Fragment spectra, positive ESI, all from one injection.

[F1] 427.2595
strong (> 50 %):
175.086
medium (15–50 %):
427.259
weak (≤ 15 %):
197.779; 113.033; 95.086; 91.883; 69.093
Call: Formula candidates: C25H35N2O4+ (54% of fragment height). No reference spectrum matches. tR 50.1 min.

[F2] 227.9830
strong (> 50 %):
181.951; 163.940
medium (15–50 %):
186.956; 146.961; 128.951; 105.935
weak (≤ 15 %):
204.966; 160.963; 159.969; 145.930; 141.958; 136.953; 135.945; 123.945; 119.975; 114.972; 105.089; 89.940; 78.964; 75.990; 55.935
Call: Likely inorganic or metal-containing ion. tR 50.1 min.

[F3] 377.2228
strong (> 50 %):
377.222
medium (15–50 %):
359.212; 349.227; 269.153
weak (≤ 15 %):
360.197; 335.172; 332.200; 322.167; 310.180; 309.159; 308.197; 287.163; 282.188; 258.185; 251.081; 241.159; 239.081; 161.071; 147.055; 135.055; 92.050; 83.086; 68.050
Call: Ion formula probably C24H29N2O2+. This scan alone may not settle the call. tR 50.1 min.
Peak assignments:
377.222: C24H29N2O2+ precursor
360.197: C24H26NO2+
359.212: C24H27N2O+
349.227: C23H29N2O+
332.200: C23H26NO+
310.180: C20H24NO2+
309.159: C19H21N2O2+
269.153: C18H21O2+
258.185: C17H24NO+
251.081: C15H11N2O2+
241.159: C17H21O+
239.081: C14H11N2O2+
161.071: C9H9N2O+
147.055: C8H7N2O+
135.055: C7H7N2O+
68.050: C4H6N+

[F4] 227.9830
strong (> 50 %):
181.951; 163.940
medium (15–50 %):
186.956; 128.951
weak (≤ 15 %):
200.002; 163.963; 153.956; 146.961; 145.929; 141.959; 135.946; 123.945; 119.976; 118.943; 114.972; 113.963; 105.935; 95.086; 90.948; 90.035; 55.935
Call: Likely inorganic or metal-containing ion. tR 50.1 min.

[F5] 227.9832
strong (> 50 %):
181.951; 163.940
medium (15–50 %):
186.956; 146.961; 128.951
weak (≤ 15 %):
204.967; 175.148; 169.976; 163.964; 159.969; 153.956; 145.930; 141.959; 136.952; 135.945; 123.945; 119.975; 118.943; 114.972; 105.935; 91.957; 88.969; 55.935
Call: Likely inorganic or metal-containing ion. tR 50.2 min.

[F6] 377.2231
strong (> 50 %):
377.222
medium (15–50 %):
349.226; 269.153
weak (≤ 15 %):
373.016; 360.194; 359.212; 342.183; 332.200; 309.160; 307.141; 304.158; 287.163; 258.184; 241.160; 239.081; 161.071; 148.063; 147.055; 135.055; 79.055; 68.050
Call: Ion formula probably C24H29N2O2+. This scan alone may not settle the call. tR 50.2 min.
Peak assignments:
377.222: C24H29N2O2+ precursor
359.212: C24H27N2O+
349.226: C23H29N2O+
332.200: C23H26NO+
309.160: C19H21N2O2+
269.153: C18H21O2+
241.160: C17H21O+
239.081: C14H11N2O2+
161.071: C9H9N2O+
147.055: C8H7N2O+
135.055: C7H7N2O+
79.055: C6H7+
68.050: C4H6N+

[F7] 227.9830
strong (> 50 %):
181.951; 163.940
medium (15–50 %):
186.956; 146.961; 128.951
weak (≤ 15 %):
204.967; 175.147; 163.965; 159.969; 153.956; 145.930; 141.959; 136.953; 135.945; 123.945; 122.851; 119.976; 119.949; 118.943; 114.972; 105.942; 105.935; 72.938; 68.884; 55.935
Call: Likely inorganic or metal-containing ion. tR 50.2 min.

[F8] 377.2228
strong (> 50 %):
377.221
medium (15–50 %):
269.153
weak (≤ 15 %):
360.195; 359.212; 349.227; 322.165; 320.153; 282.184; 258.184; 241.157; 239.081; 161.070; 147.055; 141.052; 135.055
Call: Ion formula probably C24H29N2O2+. This scan alone may not settle the call. tR 50.2 min.
Peak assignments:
377.221: C24H29N2O2+ precursor
360.195: C24H26NO2+
359.212: C24H27N2O+
349.227: C23H29N2O+
269.153: C18H21O2+
239.081: C14H11N2O2+
161.070: C9H9N2O+
147.055: C8H7N2O+
135.055: C7H7N2O+

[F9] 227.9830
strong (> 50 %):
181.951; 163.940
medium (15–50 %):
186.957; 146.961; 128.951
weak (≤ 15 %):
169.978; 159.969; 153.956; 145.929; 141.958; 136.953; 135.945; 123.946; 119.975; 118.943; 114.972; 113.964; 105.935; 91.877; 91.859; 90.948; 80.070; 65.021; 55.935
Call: Likely inorganic or metal-containing ion. tR 50.2 min.

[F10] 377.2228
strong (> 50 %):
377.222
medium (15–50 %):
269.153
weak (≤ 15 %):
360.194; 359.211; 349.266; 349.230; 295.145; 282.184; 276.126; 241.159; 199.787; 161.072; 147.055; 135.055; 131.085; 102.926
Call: Ion formula probably C24H29N2O2+. This scan alone may not settle the call. tR 50.2 min.
Peak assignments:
377.222: C24H29N2O2+ precursor
359.211: C24H27N2O+
349.230: C23H29N2O+
295.145: C18H19N2O2+
276.126: C18H16N2O+•
241.159: C17H21O+
161.072: C9H9N2O+
147.055: C8H7N2O+
135.055: C7H7N2O+
131.085: C10H11+

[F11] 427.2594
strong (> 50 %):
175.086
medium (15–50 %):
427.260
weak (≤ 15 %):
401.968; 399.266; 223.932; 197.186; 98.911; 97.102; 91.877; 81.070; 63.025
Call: Ion formula probably C25H35N2O4+. tR 50.2 min.
Peak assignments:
427.260: C25H35N2O4+ precursor
399.266: C24H35N2O3+
175.086: C10H11N2O+
97.102: C7H13+
81.070: C6H9+

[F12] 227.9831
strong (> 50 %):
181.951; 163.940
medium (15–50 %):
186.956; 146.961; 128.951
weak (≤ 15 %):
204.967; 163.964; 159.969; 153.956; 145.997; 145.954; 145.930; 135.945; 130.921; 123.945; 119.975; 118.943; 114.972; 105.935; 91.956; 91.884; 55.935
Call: Likely inorganic or metal-containing ion. tR 50.2 min.

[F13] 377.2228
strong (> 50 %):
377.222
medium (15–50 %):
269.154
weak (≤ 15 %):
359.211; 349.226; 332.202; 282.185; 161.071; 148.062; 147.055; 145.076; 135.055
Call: Ion formula probably C24H29N2O2+. This scan alone may not settle the call. tR 50.2 min.
Peak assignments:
377.222: C24H29N2O2+ precursor
359.211: C24H27N2O+
349.226: C23H29N2O+
332.202: C23H26NO+
282.185: C19H24NO+
269.154: C18H21O2+
161.071: C9H9N2O+
147.055: C8H7N2O+
145.076: C9H9N2+
135.055: C7H7N2O+

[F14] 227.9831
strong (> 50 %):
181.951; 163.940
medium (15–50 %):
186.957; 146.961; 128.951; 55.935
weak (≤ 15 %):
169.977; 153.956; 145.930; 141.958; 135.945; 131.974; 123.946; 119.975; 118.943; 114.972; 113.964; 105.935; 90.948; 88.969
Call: Likely inorganic or metal-containing ion. tR 50.3 min.

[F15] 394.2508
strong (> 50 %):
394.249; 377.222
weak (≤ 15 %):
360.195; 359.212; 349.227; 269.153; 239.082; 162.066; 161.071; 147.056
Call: Ion formula probably C24H32N3O2+. This scan alone may not settle the call. tR 50.3 min.
Peak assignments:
394.249: C24H32N3O2+ precursor
377.222: C24H29N2O2+
359.212: C24H27N2O+
349.227: C23H29N2O+
269.153: C18H21O2+
162.066: C8H8N3O+

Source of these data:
Organism or sample type: Streptomyces coelicolor
Instrument: Diones UltiMate 3000
Preparation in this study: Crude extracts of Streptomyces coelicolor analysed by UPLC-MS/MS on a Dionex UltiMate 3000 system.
Data set: Streptomyces data August 2019
Repository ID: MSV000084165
